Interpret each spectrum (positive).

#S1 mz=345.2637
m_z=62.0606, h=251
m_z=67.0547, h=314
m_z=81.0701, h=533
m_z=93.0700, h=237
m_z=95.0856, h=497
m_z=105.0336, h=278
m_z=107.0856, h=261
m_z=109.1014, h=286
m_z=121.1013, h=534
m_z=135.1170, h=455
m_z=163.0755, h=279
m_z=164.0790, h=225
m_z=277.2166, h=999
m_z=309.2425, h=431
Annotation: Tentatively the lipid FA 18:1;O3 methyl ester (C19H36O5, [M+H]+). RT = 4.9 min.
Assigned peaks: 67.0547: C5H7+; 81.0701: C6H9+; 93.0700: C7H9+; 95.0856: C7H11+; 105.0336: C7H5O+; 107.0856: C8H11+; 109.1014: C8H13+; 135.1170: C10H15+; 163.0755: C10H11O2+; 277.2166: C18H29O2+ (loss of CH8O3); 309.2425: C19H33O3+ (loss of 2 H2O)

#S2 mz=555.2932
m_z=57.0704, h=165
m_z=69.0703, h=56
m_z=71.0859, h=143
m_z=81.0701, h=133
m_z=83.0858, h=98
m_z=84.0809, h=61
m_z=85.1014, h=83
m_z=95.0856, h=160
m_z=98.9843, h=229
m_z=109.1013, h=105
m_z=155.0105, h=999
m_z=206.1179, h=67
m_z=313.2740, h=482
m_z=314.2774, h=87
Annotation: Likely the lipid LPI 16:0 (C25H49O12P, [M+H-H2O]+). RT = 5.0 min.
Assigned peaks: 57.0704: C4H9+; 69.0703: C5H9+; 71.0859: C5H11+; 81.0701: C6H9+; 83.0858: C6H11+; 85.1014: C6H13+; 95.0856: C7H11+; 98.9843: H4O4P+; 109.1013: C8H13+; 155.0105: C3H8O5P+; 313.2740: C19H37O3+

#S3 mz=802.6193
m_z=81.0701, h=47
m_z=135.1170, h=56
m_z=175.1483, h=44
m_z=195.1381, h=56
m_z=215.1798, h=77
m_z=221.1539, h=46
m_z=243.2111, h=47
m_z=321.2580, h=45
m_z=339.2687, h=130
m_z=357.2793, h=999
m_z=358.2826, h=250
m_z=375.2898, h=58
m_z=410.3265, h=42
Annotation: [2M+NH4]+ of C24H40O4; a weak lead is ChenoDeoxyCholic acid, CC(CCC(=O)O)C1CCC2C3C(O)CC4CC(O)CCC4(C)C3CCC12C or something close to it. Class: Steroids and steroid derivatives. This ion alone may not settle the call. RT = 4.8 min.
Assigned peaks: 81.0701: C6H9+; 135.1170: C10H15+; 175.1483: C13H19+; 195.1381: C12H19O2+; 215.1798: C16H23+; 221.1539: C14H21O2+; 243.2111: C18H27+; 321.2580: C24H33+; 339.2687: C24H35O+; 357.2793: C24H37O2+; 375.2898: C24H39O3+; 410.3265: C24H44NO4+

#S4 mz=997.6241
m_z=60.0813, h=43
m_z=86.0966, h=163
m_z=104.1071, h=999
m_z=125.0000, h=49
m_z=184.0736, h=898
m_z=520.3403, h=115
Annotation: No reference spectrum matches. Formula: undetermined. Fragments with one fitting formula: 104.1071 C5H14NO+, 86.0966 C5H12N+. Often a marker: 104.1071 (choline); isomers are possible. RT = 4.9 min

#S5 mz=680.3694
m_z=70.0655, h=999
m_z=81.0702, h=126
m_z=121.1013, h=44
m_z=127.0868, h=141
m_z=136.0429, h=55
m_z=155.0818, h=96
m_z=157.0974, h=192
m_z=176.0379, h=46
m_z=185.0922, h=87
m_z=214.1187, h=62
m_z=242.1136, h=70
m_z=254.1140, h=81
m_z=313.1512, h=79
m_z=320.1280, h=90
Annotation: C33H54N5O8S+; most likely C33H53N5O8S as [M+H]+. No structure assigned. This ion alone may not settle the call. RT = 4.9 min.
Assigned peaks: 70.0655: C4H8N+; 81.0702: C6H9+; 127.0868: C6H11N2O+; 136.0429: C4H10NO2S+; 155.0818: C7H11N2O2+; 157.0974: C7H13N2O2+; 176.0379: C6H10NO3S+; 185.0922: C8H13N2O3+; 214.1187: C9H16N3O3+; 242.1136: C10H16N3O4+; 254.1140: C11H16N3O4+; 313.1512: C13H21N4O5+

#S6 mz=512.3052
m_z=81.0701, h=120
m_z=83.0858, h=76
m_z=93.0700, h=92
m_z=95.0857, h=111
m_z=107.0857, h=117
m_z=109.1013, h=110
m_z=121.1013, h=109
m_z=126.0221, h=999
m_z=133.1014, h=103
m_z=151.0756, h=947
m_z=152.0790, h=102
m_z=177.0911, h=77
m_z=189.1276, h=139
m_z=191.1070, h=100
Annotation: C27H46NO6S+; most likely C27H45NO6S as [M+H]+. No structure assigned. RT = 5.0 min.
Chance of each structure for C27H45NO6S [M+H]+: Cc1c(O)cc2c(c1C)OC(C)(CCCC(C)CCCC(C)CCC(=O)NCCS(=O)(=O)O)CC2 (in silico) (0.09); CC(C1CC1C(=O)NCCS(=O)(=O)O)C1CCC2C3C(O)CC4CC(O)CCC4(C)C3CCC12C (0.03); not listed (0.88)
Assigned peaks: 81.0701: C6H9+; 83.0858: C6H11+; 93.0700: C7H9+; 95.0857: C7H11+; 107.0857: C8H11+; 109.1013: C8H13+; 126.0221: C2H8NO3S+; 133.1014: C10H13+; 151.0756: C9H11O2+; 177.0911: C11H13O2+; 189.1276: C13H17O+; 191.1070: C12H15O2+

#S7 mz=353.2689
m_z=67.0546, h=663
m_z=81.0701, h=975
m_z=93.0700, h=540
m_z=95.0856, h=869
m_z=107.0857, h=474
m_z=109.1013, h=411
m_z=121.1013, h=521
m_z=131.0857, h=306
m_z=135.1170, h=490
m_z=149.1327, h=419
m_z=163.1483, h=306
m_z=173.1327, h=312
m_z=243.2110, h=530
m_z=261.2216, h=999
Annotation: Tentatively the lipid MG 18:3 (C21H36O4, [M+H]+). RT = 4.8 min.
Assigned peaks: 67.0546: C5H7+; 81.0701: C6H9+; 93.0700: C7H9+; 95.0856: C7H11+; 107.0857: C8H11+; 109.1013: C8H13+; 131.0857: C10H11+; 135.1170: C10H15+; 149.1327: C11H17+; 163.1483: C12H19+; 173.1327: C13H17+; 243.2110: C18H27+; 261.2216: C18H29O+ (loss of C3H8O3)

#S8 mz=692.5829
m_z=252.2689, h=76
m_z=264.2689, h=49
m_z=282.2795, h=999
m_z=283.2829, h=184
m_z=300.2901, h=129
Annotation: Ion formula probably C42H78NO6+. A better scan would help confirm this. RT = 4.8 min.
Assigned peaks: 252.2689: C17H34N+; 264.2689: C18H34N+; 282.2795: C18H36NO+; 300.2901: C18H38NO2+

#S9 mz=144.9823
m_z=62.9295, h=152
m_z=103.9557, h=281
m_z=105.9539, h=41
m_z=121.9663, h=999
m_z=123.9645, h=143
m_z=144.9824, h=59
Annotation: Likely inorganic or metal-containing ion. RT = 4.8 min

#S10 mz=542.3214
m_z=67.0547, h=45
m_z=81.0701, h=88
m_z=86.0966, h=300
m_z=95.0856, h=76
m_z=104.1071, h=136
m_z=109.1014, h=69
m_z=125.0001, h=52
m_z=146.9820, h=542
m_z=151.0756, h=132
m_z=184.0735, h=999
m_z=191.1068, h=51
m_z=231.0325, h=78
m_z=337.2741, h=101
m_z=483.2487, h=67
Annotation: Ion formula probably C26H50NNaO7P+. Class: Glycerophospholipids. RT = 4.9 min.
Assigned peaks: 67.0547: C5H7+; 81.0701: C6H9+; 86.0966: C5H12N+; 95.0856: C7H11+; 104.1071: C5H14NO+; 109.1014: C8H13+; 146.9820: C2H5NaO4P+; 151.0756: C9H11O2+; 191.1068: C12H15O2+; 337.2741: C21H37O3+; 483.2487: C23H41NaO7P+ (loss of C3H9N)

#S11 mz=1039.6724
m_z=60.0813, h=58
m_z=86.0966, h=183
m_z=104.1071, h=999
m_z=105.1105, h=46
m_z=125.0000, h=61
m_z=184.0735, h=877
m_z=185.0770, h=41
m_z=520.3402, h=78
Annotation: Ion formula probably C52H101N2O14P2+. Class: Glycerophospholipids. RT = 4.9 min.
Assigned peaks: 60.0813: C3H10N+; 86.0966: C5H12N+; 104.1071: C5H14NO+; 125.0000: C2H6O4P+; 184.0735: C5H15NO4P+

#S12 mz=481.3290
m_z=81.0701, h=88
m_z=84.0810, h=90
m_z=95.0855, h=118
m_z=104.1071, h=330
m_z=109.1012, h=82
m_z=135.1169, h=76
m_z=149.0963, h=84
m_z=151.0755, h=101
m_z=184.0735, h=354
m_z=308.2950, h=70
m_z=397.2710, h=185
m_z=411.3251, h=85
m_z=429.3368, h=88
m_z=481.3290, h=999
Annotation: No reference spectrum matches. Formula: undetermined. Fragments with one fitting formula: 149.0963 C10H13O+, 135.1169 C10H15+, 109.1012 C8H13+, 104.1071 C5H14NO+, 95.0855 C7H11+, 84.0810 C5H10N+, 81.0701 C6H9+. Often a marker: 104.1071 (choline), 84.0810 (lysine or pipecolate immonium); isomers are possible. RT = 5.1 min

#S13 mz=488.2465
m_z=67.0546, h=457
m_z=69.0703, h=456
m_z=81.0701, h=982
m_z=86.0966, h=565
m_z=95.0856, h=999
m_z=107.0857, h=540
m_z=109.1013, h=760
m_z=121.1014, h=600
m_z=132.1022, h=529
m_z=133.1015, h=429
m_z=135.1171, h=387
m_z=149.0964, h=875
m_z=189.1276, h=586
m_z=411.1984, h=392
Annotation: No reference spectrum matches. Ranked ion formulas (unconfirmed): C27H38NO5S+ 0.73. Assuming C27H38NO5S+: fragments: 411.1984 C25H31O3S+, 189.1276 C13H17O+, 149.0964 C10H13O+, 135.1171 C10H15+, 133.1015 C10H13+, 132.1022 C6H14NO2+, 109.1013 C8H13+, 107.0857 C8H11+, 95.0856 C7H11+, 86.0966 C5H12N+, 81.0701 C6H9+, 69.0703 C5H9+, 67.0546 C5H7+. RT = 4.8 min

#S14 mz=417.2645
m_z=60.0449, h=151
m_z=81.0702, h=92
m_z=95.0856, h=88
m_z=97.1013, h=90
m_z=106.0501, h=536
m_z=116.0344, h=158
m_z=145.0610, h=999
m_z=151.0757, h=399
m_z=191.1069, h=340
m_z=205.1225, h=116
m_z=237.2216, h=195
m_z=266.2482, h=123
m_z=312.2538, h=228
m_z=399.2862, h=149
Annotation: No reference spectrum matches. Formula: undetermined. Fragments with one fitting formula: 151.0757 C9H11O2+, 145.0610 C5H9N2O3+, 116.0344 C4H6NO3+, 106.0501 C3H8NO3+, 97.1013 C7H13+, 95.0856 C7H11+, 81.0702 C6H9+, 60.0449 C2H6NO+. RT = 5.0 min

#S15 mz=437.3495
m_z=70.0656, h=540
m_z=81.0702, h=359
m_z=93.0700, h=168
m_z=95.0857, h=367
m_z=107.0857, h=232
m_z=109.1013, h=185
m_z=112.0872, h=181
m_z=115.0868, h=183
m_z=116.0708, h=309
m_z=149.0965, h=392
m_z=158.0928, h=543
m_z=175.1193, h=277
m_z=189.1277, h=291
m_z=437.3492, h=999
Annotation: Tentatively the lipid FA 18:2 amide of arginine (C24H44N4O3, [M+H]+). RT = 4.8 min.
Assigned peaks: 70.0656: C4H8N+; 81.0702: C6H9+; 93.0700: C7H9+; 95.0857: C7H11+; 107.0857: C8H11+; 109.1013: C8H13+; 112.0872: C5H10N3+; 115.0868: C5H11N2O+; 116.0708: C5H10NO2+; 149.0965: C10H13O+; 158.0928: C6H12N3O2+; 175.1193: C6H15N4O2+; 189.1277: C13H17O+; 437.3492: precursor

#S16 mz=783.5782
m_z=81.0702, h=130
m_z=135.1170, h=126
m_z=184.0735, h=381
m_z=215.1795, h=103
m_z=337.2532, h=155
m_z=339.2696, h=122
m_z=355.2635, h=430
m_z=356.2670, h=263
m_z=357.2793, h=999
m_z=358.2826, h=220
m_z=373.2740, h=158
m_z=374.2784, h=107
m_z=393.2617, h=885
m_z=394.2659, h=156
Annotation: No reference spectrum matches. Formula: undetermined. Fragments with one fitting formula: 135.1170 C10H15+, 81.0702 C6H9+. RT = 4.8 min

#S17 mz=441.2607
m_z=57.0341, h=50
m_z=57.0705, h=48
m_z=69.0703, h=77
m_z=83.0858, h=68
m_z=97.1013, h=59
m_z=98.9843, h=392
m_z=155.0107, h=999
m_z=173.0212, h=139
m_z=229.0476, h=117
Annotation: Tentatively the lipid LPG O-14:1 (C20H41O8P, [M+H]+). RT = 4.9 min.
Assigned peaks: 57.0341: C3H5O+; 57.0705: C4H9+; 69.0703: C5H9+; 83.0858: C6H11+; 97.1013: C7H13+; 98.9843: H4O4P+; 155.0107: C3H8O5P+; 173.0212: C3H10O6P+; 229.0476: C6H14O7P+

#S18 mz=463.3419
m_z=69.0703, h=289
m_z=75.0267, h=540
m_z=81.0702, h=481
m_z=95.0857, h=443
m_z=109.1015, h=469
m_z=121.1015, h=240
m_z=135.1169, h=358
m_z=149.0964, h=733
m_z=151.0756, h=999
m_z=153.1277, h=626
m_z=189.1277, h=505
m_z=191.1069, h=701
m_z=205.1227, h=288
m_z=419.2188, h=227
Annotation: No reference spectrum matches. Formula: undetermined. Fragments with one fitting formula: 153.1277 C10H17O+, 151.0756 C9H11O2+, 149.0964 C10H13O+, 135.1169 C10H15+, 109.1015 C8H13+, 95.0857 C7H11+, 81.0702 C6H9+, 69.0703 C5H9+. RT = 4.8 min

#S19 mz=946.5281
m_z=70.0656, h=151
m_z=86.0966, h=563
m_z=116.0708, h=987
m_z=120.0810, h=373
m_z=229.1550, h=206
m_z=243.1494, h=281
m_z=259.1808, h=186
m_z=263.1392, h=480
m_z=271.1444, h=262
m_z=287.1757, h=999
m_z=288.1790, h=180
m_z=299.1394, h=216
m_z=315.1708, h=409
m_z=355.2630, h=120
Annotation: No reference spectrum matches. Formula: undetermined. Fragments with one fitting formula: 120.0810 C8H10N+, 116.0708 C5H10NO2+, 86.0966 C5H12N+, 70.0656 C4H8N+. Often a marker: 120.0810 (phenylalanine immonium), 86.0966 (leucine or isoleucine immonium), 70.0656 (proline immonium); isomers are possible. RT = 4.8 min

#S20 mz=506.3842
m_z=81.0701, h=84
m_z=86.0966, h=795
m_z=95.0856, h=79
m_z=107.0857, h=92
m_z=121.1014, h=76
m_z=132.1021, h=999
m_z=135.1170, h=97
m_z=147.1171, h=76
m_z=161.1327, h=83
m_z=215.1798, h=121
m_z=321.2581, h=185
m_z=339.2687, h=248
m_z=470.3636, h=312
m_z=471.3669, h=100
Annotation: Likely leucinodeoxycholic acid, CC(C)CC(NC(=O)CCC(C)C1CCC2C3CCC4CC(O)CCC4(C)C3CC(O)C12C)C(=O)O or a close isomer (C30H51NO5, [M+H]+). Class: Steroids and steroid derivatives. RT = 4.9 min.
Chance of each structure for C30H51NO5 [M+H]+: leucinodeoxycholic acid, CC(C)CC(NC(=O)CCC(C)C1CCC2C3CCC4CC(O)CCC4(C)C3CC(O)C12C)C(=O)O (0.73); Ile-DCA, CCC(C)C(NC(=O)CCC(C)C1CCC2C3CCC4CC(O)CCC4(C)C3CC(O)C12C)C(=O)O (0.03); not listed (0.24)
Assigned peaks: 81.0701: C6H9+; 86.0966: C5H12N+; 95.0856: C7H11+; 107.0857: C8H11+; 132.1021: C6H14NO2+; 135.1170: C10H15+; 147.1171: C11H15+; 161.1327: C12H17+; 215.1798: C16H23+; 470.3636: C30H48NO3+ (loss of 2 H2O)

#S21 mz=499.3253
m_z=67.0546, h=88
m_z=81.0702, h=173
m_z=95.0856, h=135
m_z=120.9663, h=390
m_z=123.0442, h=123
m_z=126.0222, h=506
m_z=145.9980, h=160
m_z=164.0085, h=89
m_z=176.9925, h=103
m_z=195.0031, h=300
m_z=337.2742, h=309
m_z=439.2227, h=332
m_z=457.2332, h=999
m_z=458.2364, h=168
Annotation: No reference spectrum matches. Formula: undetermined. Fragments with one fitting formula: 123.0442 C7H7O2+, 95.0856 C7H11+, 81.0702 C6H9+, 67.0546 C5H7+. RT = 4.9 min

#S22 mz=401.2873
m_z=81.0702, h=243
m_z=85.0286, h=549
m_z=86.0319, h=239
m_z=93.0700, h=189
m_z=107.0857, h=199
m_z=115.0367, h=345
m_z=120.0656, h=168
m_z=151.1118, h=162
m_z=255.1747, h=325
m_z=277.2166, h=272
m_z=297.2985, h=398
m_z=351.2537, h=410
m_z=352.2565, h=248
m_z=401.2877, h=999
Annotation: Ion formula probably C20H42NaO6+. RT = 5.1 min.
Assigned peaks: 81.0702: C6H9+; 85.0286: C4H5O2+; 93.0700: C7H9+; 107.0857: C8H11+; 115.0367: C3H8NaO3+; 151.1118: C10H15O+; 277.2166: C18H29O2+; 401.2877: precursor

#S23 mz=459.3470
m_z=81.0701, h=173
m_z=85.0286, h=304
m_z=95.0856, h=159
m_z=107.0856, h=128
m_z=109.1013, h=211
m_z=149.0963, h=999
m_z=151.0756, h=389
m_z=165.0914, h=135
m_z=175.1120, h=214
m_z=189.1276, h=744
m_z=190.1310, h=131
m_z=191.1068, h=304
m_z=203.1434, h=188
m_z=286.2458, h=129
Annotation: C29H47O4+; most likely C29H46O4 as [M+H]+. No structure assigned. RT = 4.7 min.
Assigned peaks: 81.0701: C6H9+; 85.0286: C4H5O2+; 95.0856: C7H11+; 107.0856: C8H11+; 109.1013: C8H13+; 149.0963: C10H13O+; 151.0756: C9H11O2+; 165.0914: C10H13O2+; 175.1120: C12H15O+; 189.1276: C13H17O+; 191.1068: C12H15O2+; 203.1434: C14H19O+

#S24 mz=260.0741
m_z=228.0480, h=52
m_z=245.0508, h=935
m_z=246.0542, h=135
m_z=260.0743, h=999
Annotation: Ion formula probably C14H14NO2S+. RT = 4.8 min.
Assigned peaks: 228.0480: C13H10NOS+ (loss of CH4O); 245.0508: C13H11NO2S+•; 260.0743: precursor

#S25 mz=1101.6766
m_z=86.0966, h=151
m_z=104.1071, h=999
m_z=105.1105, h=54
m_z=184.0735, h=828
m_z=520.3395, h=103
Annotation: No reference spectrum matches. Formula: undetermined. Fragments with one fitting formula: 104.1071 C5H14NO+, 86.0966 C5H12N+. Often a marker: 104.1071 (choline); isomers are possible. RT = 4.9 min

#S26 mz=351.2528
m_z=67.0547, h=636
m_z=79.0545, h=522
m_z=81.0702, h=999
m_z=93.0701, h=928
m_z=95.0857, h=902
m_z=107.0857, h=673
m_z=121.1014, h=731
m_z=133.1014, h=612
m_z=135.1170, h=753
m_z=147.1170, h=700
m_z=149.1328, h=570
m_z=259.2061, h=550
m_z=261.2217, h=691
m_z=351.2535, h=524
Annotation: Tentatively the lipid MG 18:4 (C21H34O4, [M+H]+). RT = 4.9 min.
Assigned peaks: 67.0547: C5H7+; 79.0545: C6H7+; 81.0702: C6H9+; 93.0701: C7H9+; 95.0857: C7H11+; 107.0857: C8H11+; 133.1014: C10H13+; 135.1170: C10H15+; 147.1170: C11H15+; 149.1328: C11H17+; 259.2061: C18H27O+ (loss of C3H8O3); 261.2217: C18H29O+ (loss of C3H6O3); 351.2535: precursor

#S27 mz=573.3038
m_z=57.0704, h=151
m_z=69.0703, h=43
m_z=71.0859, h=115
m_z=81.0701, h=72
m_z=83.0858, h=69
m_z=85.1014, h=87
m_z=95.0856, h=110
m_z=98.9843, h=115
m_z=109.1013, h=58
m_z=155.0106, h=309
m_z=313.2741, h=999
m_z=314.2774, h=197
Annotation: Likely the lipid LPI 16:0 (C25H49O12P, [M+H]+). RT = 5.0 min.
Assigned peaks: 57.0704: C4H9+; 69.0703: C5H9+; 71.0859: C5H11+; 81.0701: C6H9+; 83.0858: C6H11+; 85.1014: C6H13+; 95.0856: C7H11+; 98.9843: H4O4P+; 109.1013: C8H13+; 155.0106: C3H8O5P+; 313.2741: C19H37O3+

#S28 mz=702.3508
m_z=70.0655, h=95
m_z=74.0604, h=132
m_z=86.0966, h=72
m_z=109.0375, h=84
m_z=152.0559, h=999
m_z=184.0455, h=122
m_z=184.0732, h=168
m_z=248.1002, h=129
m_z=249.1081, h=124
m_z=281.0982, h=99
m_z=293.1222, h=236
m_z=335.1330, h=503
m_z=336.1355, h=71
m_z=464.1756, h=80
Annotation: C33H53N5NaO8S+; most likely C33H53N5O8S as [M+Na]+. No structure assigned. A better scan would help confirm this. RT = 4.9 min.
Assigned peaks: 70.0655: C4H8N+; 74.0604: C3H8NO+; 86.0966: C5H12N+; 109.0375: C3H6N2NaO+; 152.0559: C4H10NO5+; 184.0455: C4H10NO7+; 184.0732: C10H11NNaO+; 249.1081: C9H17N2O6+; 293.1222: C11H18N4NaO4+

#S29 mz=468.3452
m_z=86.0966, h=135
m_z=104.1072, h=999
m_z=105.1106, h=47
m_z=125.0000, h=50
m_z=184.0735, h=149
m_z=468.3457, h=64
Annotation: Likely the lipid LPC O-15:0 (C23H50NO6P, [M+H]+). RT = 5.0 min.
Assigned peaks: 86.0966: C5H12N+; 104.1072: C5H14NO+; 125.0000: C2H6O4P+; 184.0735: C5H15NO4P+; 468.3457: precursor

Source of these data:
Organism: Mus musculus
Mass spectrometer: Q Exactive
Method: C18 positive mode DDA Q Exactive
Material: feces
Dataset: Maternal Infant Mouse Antibiotics
MassIVE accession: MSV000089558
